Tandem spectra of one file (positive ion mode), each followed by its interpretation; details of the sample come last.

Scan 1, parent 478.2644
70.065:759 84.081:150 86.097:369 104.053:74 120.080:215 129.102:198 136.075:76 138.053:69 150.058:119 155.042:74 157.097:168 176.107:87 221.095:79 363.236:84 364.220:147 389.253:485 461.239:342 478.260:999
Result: Mass differences fit NH3 to 461.239. Small ions: 157.097 C7H13N2O2+, 136.075 C8H10NO+, 129.102 C6H13N2O+, 120.080 C8H10N+, 86.097 C5H12N+, 84.081 C5H10N+, 70.065 C4H8N+. Possible markers: 120.080 (phenylalanine immonium), 86.097 (leucine or isoleucine immonium), 84.081 (lysine or pipecolate immonium). Candidate ion formulas, none certain: C23H36N5O6+ 0.12. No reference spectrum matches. Retention 86 s.

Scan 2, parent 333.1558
70.065:105[C4H8N+] 83.061:568[C4H7N2+] 84.045:286[C4H6NO+] 84.081:157[C5H10N+] 86.096:125[C5H12N+] 101.071:158[C4H9N2O+] 120.081:102[C8H10N+] 129.102:103[C6H13N2O+] 130.065:519[C9H8N+] 132.081:199[C9H10N+] 159.092:190[C10H11N2+ (C6H10N2O4 lost)] 188.070:836[C11H10NO2+ (C5H11N3O2 lost)] 188.147:89 205.097:304[C11H13N2O2+ (C5H8N2O2 lost)] 269.139:98[C15H17N4O+ (CH2O2 + H2O lost)] 270.124:366[C15H16N3O2+ (CH5NO2 lost)] 315.145:999[C16H19N4O3+ (H2O lost)] 316.130:306[C16H18N3O4+ (NH3 lost)]
Result: [M+H]+ of C16H20N4O4; a weak lead is Glutaminyl-tryptophan, NC(=O)CCC(N)C(=O)NC(Cc1c[nH]c2ccccc12)C(=O)O or something close to it. Class: Carboxylic acids and derivatives. (p = 0.65). Retention 87 s.
Ranked candidates for C16H20N4O4 [M+H]+: Glutaminyl-tryptophan, NC(=O)CCC(N)C(=O)NC(Cc1c[nH]c2ccccc12)C(=O)O: 0.65; NC(=O)C(N)CCC(=O)NC(Cc1c[nH]c2ccccc12)C(=O)O: 0.04; none of these: 0.31

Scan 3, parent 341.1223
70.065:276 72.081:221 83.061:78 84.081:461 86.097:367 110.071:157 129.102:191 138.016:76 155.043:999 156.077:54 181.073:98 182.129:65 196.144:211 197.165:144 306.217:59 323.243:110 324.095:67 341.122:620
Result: Small ions: 156.077 C6H10N3O2+, 129.102 C6H13N2O+, 110.071 C5H8N3+, 86.097 C5H12N+, 84.081 C5H10N+, 83.061 C4H7N2+, 72.081 C4H10N+, 70.065 C4H8N+. Possible markers: 110.071 (histidine immonium), 86.097 (leucine or isoleucine immonium), 84.081 (lysine or pipecolate immonium). Candidate ion formulas, none certain: C15H18N4NaO4+ 0.10. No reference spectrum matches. Retention 89 s.

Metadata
Source given for the study: environmental samples
Acquired on: Q Exactive
Method: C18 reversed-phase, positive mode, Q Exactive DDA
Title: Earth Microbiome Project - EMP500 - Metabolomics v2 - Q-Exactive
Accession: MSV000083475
